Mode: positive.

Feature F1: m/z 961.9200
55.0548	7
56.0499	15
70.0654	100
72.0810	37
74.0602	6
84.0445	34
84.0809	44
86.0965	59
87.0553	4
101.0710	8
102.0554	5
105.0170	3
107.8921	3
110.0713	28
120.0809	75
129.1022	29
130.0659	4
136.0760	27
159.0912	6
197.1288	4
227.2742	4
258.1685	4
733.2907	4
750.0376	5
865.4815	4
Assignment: By mass alone: 136.0760 C8H10NO+, 129.1022 C6H13N2O+, 120.0809 C8H10N+, 110.0713 C5H8N3+, 102.0554 C4H8NO2+, 101.0710 C4H9N2O+, 86.0965 C5H12N+, 84.0809 C5H10N+, 84.0445 C4H6NO+, 74.0602 C3H8NO+, 72.0810 C4H10N+, 70.0654 C4H8N+, 56.0499 C3H6N+, 55.0548 C4H7+. RT 319 s.

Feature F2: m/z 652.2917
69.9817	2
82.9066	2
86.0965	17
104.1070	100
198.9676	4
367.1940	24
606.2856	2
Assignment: By mass alone: 104.1070 C5H14NO+, 86.0965 C5H12N+. RT 362 s.

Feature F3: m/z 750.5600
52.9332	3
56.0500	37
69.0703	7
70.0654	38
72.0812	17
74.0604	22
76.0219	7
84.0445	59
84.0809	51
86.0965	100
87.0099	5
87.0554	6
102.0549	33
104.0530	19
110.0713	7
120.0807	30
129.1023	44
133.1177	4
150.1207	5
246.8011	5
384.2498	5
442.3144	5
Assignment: By mass alone: 129.1023 C6H13N2O+, 120.0807 C8H10N+, 110.0713 C5H8N3+, 102.0549 C4H8NO2+, 87.0554 C3H7N2O+, 86.0965 C5H12N+, 84.0809 C5H10N+, 84.0445 C4H6NO+, 74.0604 C3H8NO+, 72.0812 C4H10N+, 70.0654 C4H8N+, 69.0703 C5H9+, 56.0500 C3H6N+. RT 259 s.

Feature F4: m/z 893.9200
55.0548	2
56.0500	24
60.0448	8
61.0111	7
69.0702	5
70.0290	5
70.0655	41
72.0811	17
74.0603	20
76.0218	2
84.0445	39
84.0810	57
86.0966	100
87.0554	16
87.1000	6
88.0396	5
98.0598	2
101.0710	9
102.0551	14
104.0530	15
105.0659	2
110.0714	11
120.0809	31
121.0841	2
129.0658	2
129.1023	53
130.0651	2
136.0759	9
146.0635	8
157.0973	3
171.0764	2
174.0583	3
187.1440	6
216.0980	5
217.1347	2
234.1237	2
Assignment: By mass alone: 136.0759 C8H10NO+, 129.1023 C6H13N2O+, 120.0809 C8H10N+, 110.0714 C5H8N3+, 102.0551 C4H8NO2+, 101.0710 C4H9N2O+, 87.0554 C3H7N2O+, 86.0966 C5H12N+, 84.0810 C5H10N+, 84.0445 C4H6NO+, 74.0603 C3H8NO+, 72.0811 C4H10N+, 70.0655 C4H8N+, 69.0702 C5H9+, 60.0448 C2H6NO+, 56.0500 C3H6N+. RT 305 s.

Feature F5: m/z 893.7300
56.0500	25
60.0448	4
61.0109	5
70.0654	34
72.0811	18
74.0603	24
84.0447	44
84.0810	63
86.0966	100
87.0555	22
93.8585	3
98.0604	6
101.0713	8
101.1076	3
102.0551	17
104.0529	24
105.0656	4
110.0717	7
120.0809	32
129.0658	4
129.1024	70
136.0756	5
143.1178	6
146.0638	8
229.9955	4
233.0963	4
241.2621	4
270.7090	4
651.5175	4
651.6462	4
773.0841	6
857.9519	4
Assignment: By mass alone: 143.1178 C7H15N2O+, 136.0756 C8H10NO+, 129.1024 C6H13N2O+, 120.0809 C8H10N+, 110.0717 C5H8N3+, 102.0551 C4H8NO2+, 101.0713 C4H9N2O+, 98.0604 C5H8NO+, 87.0555 C3H7N2O+, 86.0966 C5H12N+, 84.0810 C5H10N+, 84.0447 C4H6NO+, 74.0603 C3H8NO+, 72.0811 C4H10N+, 70.0654 C4H8N+, 56.0500 C3H6N+. RT 367 s.

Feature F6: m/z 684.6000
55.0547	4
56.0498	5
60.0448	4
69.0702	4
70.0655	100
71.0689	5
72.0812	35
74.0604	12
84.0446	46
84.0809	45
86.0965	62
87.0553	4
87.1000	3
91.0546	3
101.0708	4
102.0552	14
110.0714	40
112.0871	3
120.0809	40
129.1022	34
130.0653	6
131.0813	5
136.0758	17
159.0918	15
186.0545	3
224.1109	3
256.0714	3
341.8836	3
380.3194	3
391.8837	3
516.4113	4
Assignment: By mass alone: 159.0918 C10H11N2+, 136.0758 C8H10NO+, 131.0813 C5H11N2O2+, 130.0653 C9H8N+, 129.1022 C6H13N2O+, 120.0809 C8H10N+, 110.0714 C5H8N3+, 102.0552 C4H8NO2+, 86.0965 C5H12N+, 84.0809 C5H10N+, 84.0446 C4H6NO+, 74.0604 C3H8NO+, 72.0812 C4H10N+, 70.0655 C4H8N+, 56.0498 C3H6N+. RT 274 s.

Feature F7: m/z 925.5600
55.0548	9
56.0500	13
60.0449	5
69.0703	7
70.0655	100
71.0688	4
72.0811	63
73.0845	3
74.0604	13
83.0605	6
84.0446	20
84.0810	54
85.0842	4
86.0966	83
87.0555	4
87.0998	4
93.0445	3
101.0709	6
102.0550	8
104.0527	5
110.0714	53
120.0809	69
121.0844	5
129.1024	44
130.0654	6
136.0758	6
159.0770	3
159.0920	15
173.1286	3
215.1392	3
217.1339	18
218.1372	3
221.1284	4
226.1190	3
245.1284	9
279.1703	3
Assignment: By mass alone: 159.0920 C10H11N2+, 136.0758 C8H10NO+, 130.0654 C9H8N+, 129.1024 C6H13N2O+, 120.0809 C8H10N+, 110.0714 C5H8N3+, 102.0550 C4H8NO2+, 101.0709 C4H9N2O+, 86.0966 C5H12N+, 84.0810 C5H10N+, 84.0446 C4H6NO+, 83.0605 C4H7N2+, 74.0604 C3H8NO+, 72.0811 C4H10N+, 70.0655 C4H8N+, 69.0703 C5H9+, 60.0449 C2H6NO+, 56.0500 C3H6N+, 55.0548 C4H7+. RT 272 s.

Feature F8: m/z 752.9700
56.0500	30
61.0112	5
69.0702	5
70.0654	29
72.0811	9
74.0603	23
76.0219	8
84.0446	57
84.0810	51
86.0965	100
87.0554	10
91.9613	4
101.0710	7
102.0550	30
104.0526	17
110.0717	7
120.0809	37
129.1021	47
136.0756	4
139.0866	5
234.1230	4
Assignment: By mass alone: 129.1021 C6H13N2O+, 120.0809 C8H10N+, 110.0717 C5H8N3+, 102.0550 C4H8NO2+, 101.0710 C4H9N2O+, 87.0554 C3H7N2O+, 86.0965 C5H12N+, 84.0810 C5H10N+, 84.0446 C4H6NO+, 74.0603 C3H8NO+, 72.0811 C4H10N+, 70.0654 C4H8N+, 56.0500 C3H6N+. RT 340 s.

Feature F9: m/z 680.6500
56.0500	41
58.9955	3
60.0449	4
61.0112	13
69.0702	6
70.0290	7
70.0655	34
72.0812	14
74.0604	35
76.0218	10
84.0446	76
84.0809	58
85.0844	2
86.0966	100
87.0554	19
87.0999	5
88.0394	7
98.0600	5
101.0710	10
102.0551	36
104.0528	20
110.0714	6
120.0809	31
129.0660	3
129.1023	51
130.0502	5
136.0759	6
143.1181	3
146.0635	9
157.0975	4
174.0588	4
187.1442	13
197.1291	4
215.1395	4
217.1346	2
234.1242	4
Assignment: By mass alone: 136.0759 C8H10NO+, 129.1023 C6H13N2O+, 120.0809 C8H10N+, 110.0714 C5H8N3+, 102.0551 C4H8NO2+, 101.0710 C4H9N2O+, 88.0394 C3H6NO2+, 87.0554 C3H7N2O+, 86.0966 C5H12N+, 84.0809 C5H10N+, 84.0446 C4H6NO+, 74.0604 C3H8NO+, 72.0812 C4H10N+, 70.0655 C4H8N+, 70.0290 C3H4NO+, 69.0702 C5H9+, 56.0500 C3H6N+. RT 248 s.

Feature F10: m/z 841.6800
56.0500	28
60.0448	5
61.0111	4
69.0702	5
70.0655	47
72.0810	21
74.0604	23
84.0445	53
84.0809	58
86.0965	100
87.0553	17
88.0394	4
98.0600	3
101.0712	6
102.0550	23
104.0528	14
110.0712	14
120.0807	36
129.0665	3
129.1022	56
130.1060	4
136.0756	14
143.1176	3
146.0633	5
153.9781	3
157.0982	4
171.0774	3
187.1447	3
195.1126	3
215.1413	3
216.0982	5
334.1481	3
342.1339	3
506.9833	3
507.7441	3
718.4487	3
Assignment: By mass alone: 136.0756 C8H10NO+, 129.1022 C6H13N2O+, 120.0807 C8H10N+, 110.0712 C5H8N3+, 102.0550 C4H8NO2+, 101.0712 C4H9N2O+, 87.0553 C3H7N2O+, 86.0965 C5H12N+, 84.0809 C5H10N+, 84.0445 C4H6NO+, 74.0604 C3H8NO+, 72.0810 C4H10N+, 70.0655 C4H8N+, 56.0500 C3H6N+. RT 339 s.

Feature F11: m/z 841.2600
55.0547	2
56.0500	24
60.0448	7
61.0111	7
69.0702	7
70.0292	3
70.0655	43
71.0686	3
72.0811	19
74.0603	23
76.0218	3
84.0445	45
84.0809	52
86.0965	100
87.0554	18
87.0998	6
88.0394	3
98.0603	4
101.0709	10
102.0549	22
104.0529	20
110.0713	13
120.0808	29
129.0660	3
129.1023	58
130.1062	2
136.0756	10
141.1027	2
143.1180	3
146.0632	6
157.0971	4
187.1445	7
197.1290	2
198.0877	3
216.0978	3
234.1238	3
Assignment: By mass alone: 136.0756 C8H10NO+, 129.1023 C6H13N2O+, 120.0808 C8H10N+, 110.0713 C5H8N3+, 102.0549 C4H8NO2+, 101.0709 C4H9N2O+, 87.0554 C3H7N2O+, 86.0965 C5H12N+, 84.0809 C5H10N+, 84.0445 C4H6NO+, 74.0603 C3H8NO+, 72.0811 C4H10N+, 70.0655 C4H8N+, 69.0702 C5H9+, 60.0448 C2H6NO+, 56.0500 C3H6N+. RT 330 s.

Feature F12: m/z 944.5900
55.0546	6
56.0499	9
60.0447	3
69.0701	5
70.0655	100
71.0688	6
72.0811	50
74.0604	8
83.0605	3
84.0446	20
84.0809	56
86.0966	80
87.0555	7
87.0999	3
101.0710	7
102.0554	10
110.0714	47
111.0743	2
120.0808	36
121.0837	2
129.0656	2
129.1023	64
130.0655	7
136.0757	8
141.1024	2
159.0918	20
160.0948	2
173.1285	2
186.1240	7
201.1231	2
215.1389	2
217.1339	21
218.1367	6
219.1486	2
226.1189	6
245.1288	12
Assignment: By mass alone: 159.0918 C10H11N2+, 136.0757 C8H10NO+, 130.0655 C9H8N+, 129.1023 C6H13N2O+, 120.0808 C8H10N+, 110.0714 C5H8N3+, 102.0554 C4H8NO2+, 101.0710 C4H9N2O+, 87.0555 C3H7N2O+, 86.0966 C5H12N+, 84.0809 C5H10N+, 84.0446 C4H6NO+, 74.0604 C3H8NO+, 72.0811 C4H10N+, 70.0655 C4H8N+, 69.0701 C5H9+, 56.0499 C3H6N+, 55.0546 C4H7+. RT 264 s.

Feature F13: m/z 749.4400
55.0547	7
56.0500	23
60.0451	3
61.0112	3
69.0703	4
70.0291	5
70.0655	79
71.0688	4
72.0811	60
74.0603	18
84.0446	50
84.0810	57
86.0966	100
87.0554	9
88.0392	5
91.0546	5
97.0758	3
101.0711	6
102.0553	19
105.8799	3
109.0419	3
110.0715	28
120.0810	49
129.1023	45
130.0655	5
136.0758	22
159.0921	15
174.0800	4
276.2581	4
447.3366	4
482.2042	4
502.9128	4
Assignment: By mass alone: 159.0921 C10H11N2+, 136.0758 C8H10NO+, 129.1023 C6H13N2O+, 120.0810 C8H10N+, 110.0715 C5H8N3+, 102.0553 C4H8NO2+, 101.0711 C4H9N2O+, 88.0392 C3H6NO2+, 87.0554 C3H7N2O+, 86.0966 C5H12N+, 84.0810 C5H10N+, 84.0446 C4H6NO+, 74.0603 C3H8NO+, 72.0811 C4H10N+, 70.0655 C4H8N+, 70.0291 C3H4NO+, 56.0500 C3H6N+, 55.0547 C4H7+. RT 287 s.

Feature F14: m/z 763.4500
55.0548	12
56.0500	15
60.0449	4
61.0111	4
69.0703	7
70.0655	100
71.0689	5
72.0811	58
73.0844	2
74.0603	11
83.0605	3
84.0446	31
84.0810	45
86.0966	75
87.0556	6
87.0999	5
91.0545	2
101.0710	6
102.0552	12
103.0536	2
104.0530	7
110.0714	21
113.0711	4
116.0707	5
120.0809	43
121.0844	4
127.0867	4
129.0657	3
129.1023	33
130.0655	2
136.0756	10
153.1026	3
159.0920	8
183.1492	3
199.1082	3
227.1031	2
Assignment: By mass alone: 159.0920 C10H11N2+, 136.0756 C8H10NO+, 129.1023 C6H13N2O+, 120.0809 C8H10N+, 116.0707 C5H10NO2+, 110.0714 C5H8N3+, 102.0552 C4H8NO2+, 101.0710 C4H9N2O+, 87.0556 C3H7N2O+, 86.0966 C5H12N+, 84.0810 C5H10N+, 84.0446 C4H6NO+, 74.0603 C3H8NO+, 72.0811 C4H10N+, 70.0655 C4H8N+, 69.0703 C5H9+, 56.0500 C3H6N+, 55.0548 C4H7+. RT 296 s.

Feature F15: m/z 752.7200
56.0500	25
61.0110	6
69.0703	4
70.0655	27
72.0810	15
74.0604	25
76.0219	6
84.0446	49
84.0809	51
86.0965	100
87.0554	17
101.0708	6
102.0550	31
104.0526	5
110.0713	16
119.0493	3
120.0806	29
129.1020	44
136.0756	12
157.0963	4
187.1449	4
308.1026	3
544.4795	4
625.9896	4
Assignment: By mass alone: 136.0756 C8H10NO+, 129.1020 C6H13N2O+, 120.0806 C8H10N+, 110.0713 C5H8N3+, 102.0550 C4H8NO2+, 101.0708 C4H9N2O+, 87.0554 C3H7N2O+, 86.0965 C5H12N+, 84.0809 C5H10N+, 84.0446 C4H6NO+, 74.0604 C3H8NO+, 72.0810 C4H10N+, 70.0655 C4H8N+, 56.0500 C3H6N+. RT 342 s.

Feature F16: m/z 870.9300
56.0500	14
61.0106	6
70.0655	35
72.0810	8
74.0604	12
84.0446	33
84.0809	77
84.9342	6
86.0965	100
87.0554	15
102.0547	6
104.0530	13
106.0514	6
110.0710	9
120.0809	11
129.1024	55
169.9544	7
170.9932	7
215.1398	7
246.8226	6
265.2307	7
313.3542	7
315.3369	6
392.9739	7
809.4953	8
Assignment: By mass alone: 129.1024 C6H13N2O+, 120.0809 C8H10N+, 110.0710 C5H8N3+, 102.0547 C4H8NO2+, 87.0554 C3H7N2O+, 86.0965 C5H12N+, 84.0809 C5H10N+, 84.0446 C4H6NO+, 74.0604 C3H8NO+, 72.0810 C4H10N+, 70.0655 C4H8N+, 56.0500 C3H6N+. RT 256 s.

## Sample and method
Organism or sample type: Mus musculus
Acquired on: Q Exactive
Study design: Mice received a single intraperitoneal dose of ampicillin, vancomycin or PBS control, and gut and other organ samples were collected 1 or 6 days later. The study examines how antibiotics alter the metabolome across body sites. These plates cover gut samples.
Extract: methanol-water (1:1)
Material: liver
Method: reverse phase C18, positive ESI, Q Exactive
Data set: ABX 3D Mouse Plates 1-16
Accession: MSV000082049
